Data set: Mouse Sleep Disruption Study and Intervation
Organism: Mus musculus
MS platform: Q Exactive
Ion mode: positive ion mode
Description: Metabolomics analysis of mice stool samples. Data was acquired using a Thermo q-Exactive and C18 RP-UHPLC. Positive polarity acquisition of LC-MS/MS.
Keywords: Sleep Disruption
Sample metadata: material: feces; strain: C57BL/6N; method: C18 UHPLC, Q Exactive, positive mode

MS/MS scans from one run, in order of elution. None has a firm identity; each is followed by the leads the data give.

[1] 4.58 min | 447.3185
# strong [25-100%]
447.3183 [C24H44N2NaO4+ precursor]
# medium [5-25%]
150.0777 / 81.0699 [C6H9+] / 70.0654 [C4H8N+] / 109.1009 [C8H13+] / 429.3002 / 95.0854 [C7H11+] / 121.1008 [C9H13+]
# weak [0-5%]
395.2894 / 201.1612 / 175.1114 [C12H15O+] / 430.2993 / 413.3078 / 83.0856 [C6H11+]
Assignment: Tentative composition C24H44N2NaO4+. This ion alone may not settle the call. (p = 0.61)

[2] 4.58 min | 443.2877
# strong [25-100%]
443.2878 [C24H40N2NaO4+ precursor]
# medium [5-25%]
85.0285 [C4H5O2+]
# weak [0-5%]
153.0999 [C6H14N2NaO+] / 60.0812 [C3H10N+] / 235.1048 [C10H16N2NaO3+] / 69.0702 [C5H9+] / 83.0855 [C6H11+] / 149.0957 [C10H13O+] / 425.2761 [C24H38N2NaO3+ loss of H2O] / 86.0317 / 81.0700 [C6H9+] / 97.1011 [C7H13+] / 55.0547 [C4H7+] / 109.1012 [C8H13+]
Assignment: C24H40N2NaO4+; most likely C24H40N2O4 as [M+Na]+. No structure assigned. This ion alone may not settle the call. (p = 0.77)

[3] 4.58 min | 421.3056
# strong [25-100%]
403.2951 [C24H39N2O3+ loss of H2O] / 114.0912 [C6H12NO+] / 404.2988 / 131.1178 [C6H15N2O+]
# medium [5-25%]
175.0753 [C11H11O2+] / 273.1843 [C18H25O2+] / 344.2576 [C22H34NO2+ loss of C2H7NO2] / 147.0803 [C10H11O+] / 81.0700 [C6H9+] / 163.0750 [C10H11O2+] / 67.0546 [C5H7+] / 255.1737 / 245.1902 [C17H25O+] / 151.0753 [C9H11O2+]
Assignment: C24H41N2O4+; most likely C24H40N2O4 as [M+H]+. No structure assigned. (p = 0.83)

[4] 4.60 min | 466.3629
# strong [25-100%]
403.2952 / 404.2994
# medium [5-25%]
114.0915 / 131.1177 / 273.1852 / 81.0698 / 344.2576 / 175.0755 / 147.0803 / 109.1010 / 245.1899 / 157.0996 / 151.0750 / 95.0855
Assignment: By mass alone: 114.0915 C6H12NO+, 109.1010 C8H13+, 95.0855 C7H11+, 81.0698 C6H9+.

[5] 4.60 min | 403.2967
# strong [25-100%]
403.2937 [C24H39N2O3+ precursor] / 277.2157 [C18H29O2+] / 114.0914 [C6H12NO+] / 81.0700 [C6H9+] / 67.0546 [C5H7+] / 95.0855 [C7H11+] / 131.1177 [C6H15N2O+] / 126.0221 / 109.1012 [C8H13+] / 121.1009 [C9H13+]
# medium [5-25%]
69.0703 [C5H9+] / 163.0754 [C10H11O2+] / 107.0854 [C8H11+] / 344.2580 [C22H34NO2+ loss of C2H5NO]
Assignment: Tentative composition C24H39N2O3+. This ion alone may not settle the call. (p = 0.66)

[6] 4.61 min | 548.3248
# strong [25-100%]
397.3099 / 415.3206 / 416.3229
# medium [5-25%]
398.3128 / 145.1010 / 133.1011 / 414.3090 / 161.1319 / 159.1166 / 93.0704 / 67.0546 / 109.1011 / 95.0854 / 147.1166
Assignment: C27H50NO8S+; most likely C27H46O8S as [M+NH4]+. No structure assigned.

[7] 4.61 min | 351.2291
# strong [25-100%]
95.0855 [C7H11+] / 81.0700 [C6H9+] / 109.1012 [C8H13+] / 67.0546 [C5H7+] / 279.2314 / 123.1166 [C9H15+] / 121.1011 [C9H13+]
# medium [5-25%]
261.2211 / 317.1744 / 135.1166 [C10H15+] / 147.1167 [C11H15+] / 243.2106 [C18H27+] / 83.0856 [C6H11+] / 161.1324 [C12H17+]
Assignment: Tentative composition C24H31O2+. May be an in-source fragment. (p = 0.75)

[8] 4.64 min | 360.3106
# strong [25-100%]
279.2316 [C18H31O2+ loss of C2H11NO2] / 81.0701 [C6H9+] / 95.0855 [C7H11+] / 297.2420 [C18H33O3+ loss of C2H9NO] / 109.1012 [C8H13+] / 67.0546 [C5H7+] / 261.2210 [C18H29O+ loss of C2H13NO3] / 280.2342 / 123.1170 [C9H15+] / 135.1167 [C10H15+]
# medium [5-25%]
121.1011 [C9H13+] / 147.1170 [C11H15+] / 137.1325 [C10H17+] / 357.2220
Assignment: C20H42NO4+; most likely C20H38O4 as [M+NH4]+. No structure assigned. (p = 0.87)

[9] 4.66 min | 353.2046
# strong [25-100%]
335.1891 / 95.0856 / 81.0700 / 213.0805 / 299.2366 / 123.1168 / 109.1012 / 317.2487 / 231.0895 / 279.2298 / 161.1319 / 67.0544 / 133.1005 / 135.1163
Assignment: By mass alone: 161.1319 C12H17+, 135.1163 C10H15+, 133.1005 C10H13+, 123.1168 C9H15+, 109.1012 C8H13+, 95.0856 C7H11+, 81.0700 C6H9+, 67.0544 C5H7+.

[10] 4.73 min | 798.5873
# strong [25-100%]
391.2841 [C24H39O4+] / 373.2736 [C24H37O3+] / 309.2567 [C23H33+] / 355.2631 [C24H35O2+]
# medium [5-25%]
392.2874 / 374.2769 / 337.2519 [C24H33O+] / 310.2601 / 356.2666 / 145.1011 [C11H13+]
# weak [0-5%]
149.1324 [C11H17+] / 319.2417 [C24H31+] / 215.1794 / 338.2558
Assignment: [2M+NH4]+ of C24H38O4; probably 12-Ketolithocholic acid, CC(CCC(=O)O)C1CCC2C3CCC4CC(O)CCC4(C)C3CC(=O)C12C or a near isomer. Class: Steroids and steroid derivatives. This ion alone may not settle the call. (p = 0.78)

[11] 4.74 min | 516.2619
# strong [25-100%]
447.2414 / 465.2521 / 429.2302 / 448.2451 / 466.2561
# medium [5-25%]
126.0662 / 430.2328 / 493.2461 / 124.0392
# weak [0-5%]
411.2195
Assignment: Ranked ion formulas (unconfirmed): C25H42NO8S+ 0.42.

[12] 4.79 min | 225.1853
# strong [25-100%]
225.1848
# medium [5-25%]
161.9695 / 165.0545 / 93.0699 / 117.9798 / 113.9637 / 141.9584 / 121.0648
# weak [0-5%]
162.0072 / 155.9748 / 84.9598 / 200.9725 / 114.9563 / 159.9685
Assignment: C14H25O2+; most likely C14H24O2 as [M+H]+. No structure assigned.

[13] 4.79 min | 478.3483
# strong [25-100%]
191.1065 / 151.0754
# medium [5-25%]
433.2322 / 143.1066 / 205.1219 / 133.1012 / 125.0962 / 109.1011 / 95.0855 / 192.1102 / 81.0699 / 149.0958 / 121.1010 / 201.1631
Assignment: By mass alone: 133.1012 C10H13+, 125.0962 C8H13O+, 121.1010 C9H13+, 109.1011 C8H13+, 95.0855 C7H11+, 81.0699 C6H9+.

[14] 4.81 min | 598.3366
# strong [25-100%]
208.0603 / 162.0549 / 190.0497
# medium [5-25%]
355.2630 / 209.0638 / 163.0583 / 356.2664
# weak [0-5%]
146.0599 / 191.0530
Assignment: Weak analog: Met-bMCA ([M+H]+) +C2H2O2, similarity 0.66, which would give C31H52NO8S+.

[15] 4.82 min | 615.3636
# strong [25-100%]
208.0603 [C10H10NO4+] / 162.0549 [C9H8NO2+] / 190.0497 [C10H8NO3+] / 355.2630 [C24H35O2+]
# medium [5-25%]
146.0599 [C9H8NO+] / 209.0637 / 356.2665 / 140.0681
# weak [0-5%]
163.0583 / 191.0530
Assignment: Tentative composition C34H51N2O8+. Class: Steroids and steroid derivatives. (p = 0.65)

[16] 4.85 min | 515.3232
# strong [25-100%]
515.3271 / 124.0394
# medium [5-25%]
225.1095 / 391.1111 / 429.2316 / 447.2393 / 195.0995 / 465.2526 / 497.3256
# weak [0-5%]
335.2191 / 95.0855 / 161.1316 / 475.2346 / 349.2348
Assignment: By mass alone: 161.1316 C12H17+, 124.0394 C6H6NO2+, 95.0855 C7H11+.

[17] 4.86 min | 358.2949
# strong [25-100%]
85.0286 [C4H5O2+] / 175.1119 [C12H15O+] / 95.0857 [C7H11+] / 81.0700 [C6H9+] / 149.0964 [C10H13O+] / 358.2913 [C20H40NO4+ precursor] / 107.0855 [C8H11+] / 109.1010 [C8H13+] / 135.1169 [C10H15+] / 293.2102 / 135.0801 [C9H11O+] / 161.1324 [C12H17+] / 147.1167 [C11H15+]
# medium [5-25%]
67.0547 [C5H7+]
Assignment: Tentative composition C20H40NO4+. A better scan would help confirm this. (p = 0.74)

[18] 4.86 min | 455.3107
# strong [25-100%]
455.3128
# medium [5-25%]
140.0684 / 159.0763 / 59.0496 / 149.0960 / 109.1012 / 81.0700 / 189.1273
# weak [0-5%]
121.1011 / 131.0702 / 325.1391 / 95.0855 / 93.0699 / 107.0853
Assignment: By mass alone: 159.0763 C6H11N2O3+, 121.1011 C9H13+, 109.1012 C8H13+, 107.0853 C8H11+, 95.0855 C7H11+, 93.0699 C7H9+, 81.0700 C6H9+, 59.0496 C3H7O+.

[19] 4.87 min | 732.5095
# strong [25-100%]
59.0496 [C3H7O+] / 131.0702 [C6H11O3+]
# medium [5-25%]
117.0908 [C6H13O2+] / 103.0753 [C5H11O2+] / 117.0546 [C5H9O3+] / 175.1328 [C9H19O3+]
# weak [0-5%]
57.0341
Assignment: Tentative composition C35H74NO14+. (p = 0.57).
Possible structures for C35H70O14 [M+NH4]+ (probability): 0.10 CC(O)COC(C)COC(C)COC(C)COC(C)COC(C)COC(C)COC(C)COC(C)COC(C)COC(C)COCC(=O)O (in silico); 0.90 not listed

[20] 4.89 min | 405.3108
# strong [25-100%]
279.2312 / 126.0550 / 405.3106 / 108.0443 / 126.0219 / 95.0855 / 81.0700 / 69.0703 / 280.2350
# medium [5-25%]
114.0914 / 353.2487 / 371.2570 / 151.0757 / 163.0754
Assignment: Tentative composition C22H46O4P+. May be an in-source fragment.

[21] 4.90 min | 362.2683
# strong [25-100%]
362.2669 [C20H37NNaO3+ precursor]
# medium [5-25%]
57.0704 [C4H9+] / 149.0232 / 264.2318 [C17H30NO+ loss of C3H7NaO2] / 69.0703 [C5H9+] / 90.9766 / 81.0699 [C6H9+] / 95.0855 [C7H11+] / 67.0545 [C5H7+]
# weak [0-5%]
121.1009 [C9H13+] / 83.0855 [C6H11+] / 158.9634 / 159.1160 [C12H15+] / 147.1164 [C11H15+]
Assignment: Tentative composition C20H37NNaO3+. (p = 0.74)

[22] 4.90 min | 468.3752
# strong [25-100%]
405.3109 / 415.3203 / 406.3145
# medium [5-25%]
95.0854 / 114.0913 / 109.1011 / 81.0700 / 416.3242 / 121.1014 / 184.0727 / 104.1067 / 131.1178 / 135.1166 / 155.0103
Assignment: By mass alone: 135.1166 C10H15+, 121.1014 C9H13+, 109.1011 C8H13+, 104.1067 C5H14NO+, 95.0854 C7H11+, 81.0700 C6H9+.

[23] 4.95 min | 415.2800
# strong [25-100%]
415.2809 [C24H40NaO4+ precursor] / 357.2787 [C24H37O2+ loss of H3NaO2]
# medium [5-25%]
355.2633 [C24H35O2+ loss of H5NaO2]
# weak [0-5%]
135.1167 [C10H15+] / 147.1167 [C11H15+] / 161.1325 [C12H17+] / 81.0700 [C6H9+] / 95.0855 [C7H11+] / 121.1011 [C9H13+] / 107.0855 [C8H11+] / 397.3102 / 109.1012 [C8H13+] / 339.2686 [C24H35O+ loss of H5NaO3] / 133.1011 [C10H13+]
Assignment: [M+Na]+ of C24H40O4; probably ChenoDeoxyCholic acid, CC(CCC(=O)O)C1CCC2C3C(O)CC4CC(O)CCC4(C)C3CCC12C or a near isomer. Class: Steroids and steroid derivatives. (p = 0.85).
Possible structures for C24H40O4 [M+Na]+ (probability): 0.30 Deoxycholic acid, CC(CCC(=O)O)C1CCC2C3CCC4CC(O)CCC4(C)C3CC(O)C12C; 0.07 CC(CCC(=O)O)C1CCC2C3CCC4CC(O)CCC4(C)C3C(O)CC12C; 0.07 ChenoDeoxyCholic acid, CC(CCC(=O)O)C1CCC2C3C(O)CC4CC(O)CCC4(C)C3CCC12C; 0.56 not listed

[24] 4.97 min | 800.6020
# strong [25-100%]
355.2630 [C24H35O2+] / 408.3106 [C24H42NO4+] / 373.2737 [C24H37O3+] / 337.2520 [C24H33O+] / 356.2665
# medium [5-25%]
357.2785 [C24H37O2+] / 409.3132 / 374.2767 / 338.2556 / 319.2417 [C24H31+]
# weak [0-5%]
213.1636 [C16H21+] / 358.2819
Assignment: Tentative composition C48H82NO8+. This ion alone may not settle the call. (p = 0.77)

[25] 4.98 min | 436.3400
# strong [25-100%]
149.0961 [C10H13O+] / 109.1010 [C8H13+] / 81.0700 [C6H9+] / 95.0855 [C7H11+] / 121.1012 [C9H13+] / 69.0702 [C5H9+] / 93.0697 [C7H9+] / 357.2789 [C24H37O2+ loss of C2H9NO2] / 119.0853 [C9H11+] / 123.1168 [C9H15+] / 161.1318 [C12H17+] / 107.0852 [C8H11+] / 145.1013 [C11H13+] / 61.0401
Assignment: Composition C26H46NO4+; not identified further. A better scan would help confirm this. (p = 0.93)

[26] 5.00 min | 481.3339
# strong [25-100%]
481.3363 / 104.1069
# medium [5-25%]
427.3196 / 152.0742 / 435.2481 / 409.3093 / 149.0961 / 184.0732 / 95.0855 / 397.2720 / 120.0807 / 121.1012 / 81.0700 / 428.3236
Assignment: By mass alone: 121.1012 C9H13+, 120.0807 C8H10N+, 104.1069 C5H14NO+, 95.0855 C7H11+, 81.0700 C6H9+. Often a marker: 104.1069 (choline); isomers are possible.

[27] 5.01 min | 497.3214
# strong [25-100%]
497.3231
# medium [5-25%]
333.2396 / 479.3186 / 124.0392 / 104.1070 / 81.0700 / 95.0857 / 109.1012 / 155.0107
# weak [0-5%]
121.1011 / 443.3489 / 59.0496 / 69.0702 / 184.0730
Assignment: By mass alone: 121.1011 C9H13+, 109.1012 C8H13+, 104.1070 C5H14NO+, 95.0857 C7H11+, 81.0700 C6H9+, 69.0702 C5H9+, 59.0496 C3H7O+. Often a marker: 104.1070 (choline); isomers are possible.

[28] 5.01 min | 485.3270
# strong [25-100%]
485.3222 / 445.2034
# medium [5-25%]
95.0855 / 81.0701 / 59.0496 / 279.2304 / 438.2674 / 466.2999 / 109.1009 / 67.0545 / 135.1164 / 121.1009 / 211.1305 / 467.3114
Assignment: By mass alone: 135.1164 C10H15+, 121.1009 C9H13+, 109.1009 C8H13+, 95.0855 C7H11+, 81.0701 C6H9+, 67.0545 C5H7+, 59.0496 C3H7O+.

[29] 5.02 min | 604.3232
# strong [25-100%]
214.0474 [C10H9NNaO3+] / 604.3242 [C34H47NNaO7+ precursor]
# medium [5-25%]
413.2663 / 215.0508
# weak [0-5%]
414.2684
Assignment: Tentative composition C34H47NNaO7+. (p = 0.64).
Possible structures for C34H47NO7 [M+Na]+ (probability): 0.23 CC(CCC(=O)O)C1CCC2C3C(O)CC4CC(OC(=O)CC5C(=O)Nc6ccccc65)CCC4(C)C3CC(O)C12C (in silico); 0.77 not listed
